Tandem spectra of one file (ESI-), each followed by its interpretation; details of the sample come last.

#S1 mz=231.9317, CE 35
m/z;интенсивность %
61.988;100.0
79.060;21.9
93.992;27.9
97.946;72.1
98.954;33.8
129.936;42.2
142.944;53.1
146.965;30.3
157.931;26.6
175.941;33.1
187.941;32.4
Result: Likely inorganic or metal-containing ion. (p = 0.80). tR 5.3 min.

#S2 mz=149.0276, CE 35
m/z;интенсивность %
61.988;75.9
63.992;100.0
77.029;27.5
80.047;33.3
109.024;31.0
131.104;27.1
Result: Best ion formula, uncertain: C5H9O3S-. A better scan would help confirm this. Much of the strong signal is not assigned to this ion. The spectrum may be mixed. tR 5.3 min.

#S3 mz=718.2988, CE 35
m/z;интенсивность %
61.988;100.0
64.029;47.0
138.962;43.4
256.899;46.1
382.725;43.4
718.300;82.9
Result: Ion formula C29H45N6O15-; adduct and structure open. What was isolated is the M+1 isotope of that ion. tR 5.3 min.

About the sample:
Source: Vibrio cholerae
Instrument: Thermo Fusion Orbitrap
Strain: N16961 background
Material: bacterial cells
Method: rp neg
Sample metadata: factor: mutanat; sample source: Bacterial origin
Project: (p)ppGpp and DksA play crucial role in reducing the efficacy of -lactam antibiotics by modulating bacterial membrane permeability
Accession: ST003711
